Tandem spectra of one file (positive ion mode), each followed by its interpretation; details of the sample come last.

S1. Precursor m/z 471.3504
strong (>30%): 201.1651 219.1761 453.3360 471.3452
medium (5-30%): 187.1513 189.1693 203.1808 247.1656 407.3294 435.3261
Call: Composition C30H47O4+; not identified further. This scan alone may not settle the call. Eluted at 367 s.
Assigned peaks: 201.1651 = C15H21+; 203.1808 = C15H23+; 219.1761 = C15H23O+; 407.3294 = C29H43O+ loss of CH2O2 + H2O; 435.3261 = C30H43O2+ loss of 2 H2O; 453.3360 = C30H45O3+ loss of H2O; 471.3452 = C30H47O4+ precursor

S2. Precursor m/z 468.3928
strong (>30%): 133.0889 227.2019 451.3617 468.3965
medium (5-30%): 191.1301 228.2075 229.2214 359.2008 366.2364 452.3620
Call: No confident match or formula. Eluted at 375 s.

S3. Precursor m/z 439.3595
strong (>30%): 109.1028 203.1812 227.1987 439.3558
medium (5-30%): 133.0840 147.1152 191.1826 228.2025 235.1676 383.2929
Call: Composition C30H47O2+; not identified further. This scan alone may not settle the call. Eluted at 376 s.
Assigned peaks: 109.1028 = C8H13+; 147.1152 = C11H15+; 203.1812 = C15H23+; 227.1987 = C14H27O2+; 235.1676 = C15H23O2+; 383.2929 = C26H39O2+ loss of C4H8; 439.3558 = C30H47O2+ precursor

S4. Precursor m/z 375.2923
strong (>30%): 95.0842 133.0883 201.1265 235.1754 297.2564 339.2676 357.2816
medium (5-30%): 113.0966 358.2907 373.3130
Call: Tentative composition C24H39O3+. Much of the strong signal is not assigned to this ion. Eluted at 378 s.

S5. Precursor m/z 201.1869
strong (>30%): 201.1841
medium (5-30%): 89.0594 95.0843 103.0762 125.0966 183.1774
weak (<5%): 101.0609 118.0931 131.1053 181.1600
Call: Tentatively Dodecanoic acid, CCCCCCCCCCCC(=O)O or a related isomer (C12H24O2, [M+H]+). Class: Fatty Acyls. This scan alone may not settle the call. Eluted at 379 s.
Chance of each structure for C12H24O2 [M+H]+: Dodecanoic acid, CCCCCCCCCCCC(=O)O (0.68); none of these (0.32)
Assigned peaks: 95.0843 = C7H11+ loss of C5H14O2; 101.0609 = C5H9O2+ loss of C7H16; 103.0762 = C5H11O2+ loss of C7H14; 131.1053 = C7H15O2+ loss of C5H10; 201.1841 = C12H25O2+ precursor

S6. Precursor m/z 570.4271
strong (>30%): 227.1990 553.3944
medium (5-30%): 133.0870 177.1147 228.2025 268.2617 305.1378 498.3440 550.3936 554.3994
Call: Tentative composition C28H60NO10+. This scan alone may not settle the call. Eluted at 382 s.
Assigned peaks: 133.0870 = C6H13O3+; 227.1990 = C14H27O2+; 268.2617 = C17H34NO+; 553.3944 = C28H57O10+ loss of NH3

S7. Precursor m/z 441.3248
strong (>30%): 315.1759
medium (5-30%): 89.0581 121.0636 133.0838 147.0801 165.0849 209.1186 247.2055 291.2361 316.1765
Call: Composition C25H45O6+; not identified further. This scan alone may not settle the call. Much of the strong signal is not assigned to this ion. Eluted at 392 s.

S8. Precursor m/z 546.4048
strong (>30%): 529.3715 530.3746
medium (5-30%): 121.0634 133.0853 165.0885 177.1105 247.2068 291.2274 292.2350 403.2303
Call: Tentatively CCCCCCCCCc1ccc(OCCOCCOCCOCCOCCOCCOCCO)cc1 or a related isomer (C29H52O8, [M+NH4]+). Eluted at 394 s.
Chance of each structure for C29H52O8 [M+NH4]+: CCCCCCC(C)(C)c1ccc(OCCOCCOCCOCCOCCOCCOCCO)cc1 (0.21); CCCCCCCCCc1ccc(OCCOCCOCCOCCOCCOCCOCCO)cc1 (0.12); none of these (0.67)
Assigned peaks: 121.0634 = C8H9O+; 247.2068 = C17H27O+; 403.2303 = C20H35O8+ loss of C9H21N; 529.3715 = C29H53O8+ loss of NH3

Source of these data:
Organism: Homo sapiens
MS platform: maXis
Preparation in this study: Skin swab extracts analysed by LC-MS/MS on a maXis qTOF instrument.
Material: skin swab extract
Data set: skin swabs
MassIVE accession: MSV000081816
